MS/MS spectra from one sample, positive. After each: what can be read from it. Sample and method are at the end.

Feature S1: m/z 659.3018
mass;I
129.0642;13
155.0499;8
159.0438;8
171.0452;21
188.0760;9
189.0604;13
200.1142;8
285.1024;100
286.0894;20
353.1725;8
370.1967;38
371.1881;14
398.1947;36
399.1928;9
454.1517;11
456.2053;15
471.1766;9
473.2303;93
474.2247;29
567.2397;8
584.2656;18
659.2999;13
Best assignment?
Losses from the precursor: C2H5NO2 to 584.2656. RT = 135 s

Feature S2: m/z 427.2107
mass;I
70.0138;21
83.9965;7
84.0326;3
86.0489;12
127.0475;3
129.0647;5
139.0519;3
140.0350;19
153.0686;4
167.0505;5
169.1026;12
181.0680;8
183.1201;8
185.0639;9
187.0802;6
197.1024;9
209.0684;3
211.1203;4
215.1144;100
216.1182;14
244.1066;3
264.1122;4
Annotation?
No confident match or formula. RT = 158 s

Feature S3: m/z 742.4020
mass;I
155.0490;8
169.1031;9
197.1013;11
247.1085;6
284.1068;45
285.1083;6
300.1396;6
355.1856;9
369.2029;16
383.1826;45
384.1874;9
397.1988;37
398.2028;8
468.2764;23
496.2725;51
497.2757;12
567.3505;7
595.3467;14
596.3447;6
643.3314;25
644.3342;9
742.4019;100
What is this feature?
Losses from the precursor: C6H10O4 to 596.3447. RT = 172 s

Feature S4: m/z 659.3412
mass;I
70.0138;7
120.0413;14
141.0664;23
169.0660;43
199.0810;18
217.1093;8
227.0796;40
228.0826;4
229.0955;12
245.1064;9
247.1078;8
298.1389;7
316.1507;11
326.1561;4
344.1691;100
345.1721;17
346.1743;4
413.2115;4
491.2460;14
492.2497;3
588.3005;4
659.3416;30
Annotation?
Formula candidates: C31H51N2O13+ (score 0.16, explains 97%). RT = 192 s

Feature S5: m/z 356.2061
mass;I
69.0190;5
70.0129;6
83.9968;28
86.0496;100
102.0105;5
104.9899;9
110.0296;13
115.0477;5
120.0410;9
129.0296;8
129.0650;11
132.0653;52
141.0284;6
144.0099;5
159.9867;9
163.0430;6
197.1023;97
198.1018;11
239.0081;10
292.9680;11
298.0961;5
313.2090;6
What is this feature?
Low-mass fragments fit 141.0284 C5H5N2O3+, 132.0653 C5H10NO3+. RT = 198 s

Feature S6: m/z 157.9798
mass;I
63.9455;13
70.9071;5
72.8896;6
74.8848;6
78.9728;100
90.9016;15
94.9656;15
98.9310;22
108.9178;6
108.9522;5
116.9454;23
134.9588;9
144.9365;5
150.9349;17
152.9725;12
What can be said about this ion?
Reads as inorganic or metal-containing ion. Confidence 0.80. RT = 223 s

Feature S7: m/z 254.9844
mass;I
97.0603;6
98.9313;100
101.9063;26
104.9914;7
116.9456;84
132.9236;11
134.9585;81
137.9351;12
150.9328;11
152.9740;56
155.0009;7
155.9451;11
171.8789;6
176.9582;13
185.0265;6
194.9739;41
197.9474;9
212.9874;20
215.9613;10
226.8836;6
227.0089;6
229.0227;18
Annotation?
Reads as inorganic or metal-containing ion. Confidence 0.80. RT = 224 s

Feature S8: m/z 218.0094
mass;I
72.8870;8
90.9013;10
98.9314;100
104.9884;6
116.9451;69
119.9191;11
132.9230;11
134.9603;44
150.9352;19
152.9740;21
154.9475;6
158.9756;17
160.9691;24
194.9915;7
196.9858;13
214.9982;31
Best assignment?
Reads as inorganic or metal-containing ion. Confidence 0.80. RT = 227 s

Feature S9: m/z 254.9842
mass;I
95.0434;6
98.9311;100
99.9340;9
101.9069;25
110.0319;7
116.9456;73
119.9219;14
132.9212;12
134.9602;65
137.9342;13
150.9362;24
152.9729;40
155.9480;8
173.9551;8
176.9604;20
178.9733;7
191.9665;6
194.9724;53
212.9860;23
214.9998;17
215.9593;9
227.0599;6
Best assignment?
Reads as inorganic or metal-containing ion. Confidence 0.80. RT = 232 s

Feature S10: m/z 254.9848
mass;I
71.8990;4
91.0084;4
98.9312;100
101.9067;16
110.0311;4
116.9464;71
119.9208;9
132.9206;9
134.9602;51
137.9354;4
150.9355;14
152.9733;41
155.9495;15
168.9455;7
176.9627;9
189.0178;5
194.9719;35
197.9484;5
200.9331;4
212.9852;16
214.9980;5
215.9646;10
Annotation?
Reads as inorganic or metal-containing ion. Confidence 0.80. RT = 240 s

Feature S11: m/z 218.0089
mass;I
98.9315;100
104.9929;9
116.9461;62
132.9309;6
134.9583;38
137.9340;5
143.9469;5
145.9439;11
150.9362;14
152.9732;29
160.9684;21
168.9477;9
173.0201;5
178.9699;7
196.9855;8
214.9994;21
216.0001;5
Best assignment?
Reads as inorganic or metal-containing ion. Confidence 0.80. RT = 240 s

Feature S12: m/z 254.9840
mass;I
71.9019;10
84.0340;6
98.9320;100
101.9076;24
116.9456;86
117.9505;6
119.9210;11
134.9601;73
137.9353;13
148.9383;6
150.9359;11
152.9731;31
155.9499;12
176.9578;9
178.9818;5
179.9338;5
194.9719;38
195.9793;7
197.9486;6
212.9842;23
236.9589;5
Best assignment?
Reads as inorganic or metal-containing ion. Confidence 0.80. RT = 247 s

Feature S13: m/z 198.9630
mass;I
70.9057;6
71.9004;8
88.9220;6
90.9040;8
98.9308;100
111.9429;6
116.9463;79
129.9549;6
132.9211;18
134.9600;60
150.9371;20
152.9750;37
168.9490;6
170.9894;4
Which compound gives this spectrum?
Reads as inorganic or metal-containing ion. Confidence 0.80. RT = 250 s

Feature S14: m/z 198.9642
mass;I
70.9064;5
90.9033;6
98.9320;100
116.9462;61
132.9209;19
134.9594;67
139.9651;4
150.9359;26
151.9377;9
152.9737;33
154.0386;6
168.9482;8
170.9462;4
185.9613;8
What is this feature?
Reads as inorganic or metal-containing ion. Confidence 0.80. RT = 257 s

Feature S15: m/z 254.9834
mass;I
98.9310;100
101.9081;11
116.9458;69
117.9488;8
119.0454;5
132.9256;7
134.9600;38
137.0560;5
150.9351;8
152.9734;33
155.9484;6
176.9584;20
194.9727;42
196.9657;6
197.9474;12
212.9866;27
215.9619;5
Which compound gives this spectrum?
Reads as inorganic or metal-containing ion. Confidence 0.80. RT = 258 s

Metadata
Sample origin: Pseudomonas fluorescens
Mass spectrometer: impact HD
Preparation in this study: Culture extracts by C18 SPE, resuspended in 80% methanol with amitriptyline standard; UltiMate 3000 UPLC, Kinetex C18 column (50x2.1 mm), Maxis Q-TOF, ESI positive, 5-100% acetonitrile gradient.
Sample: strain: DSM 106121; medium: DSMZ medium 1; extract: water; setting: growth temperature 28 C
Title: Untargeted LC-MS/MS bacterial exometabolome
Keywords: Natural products
Repository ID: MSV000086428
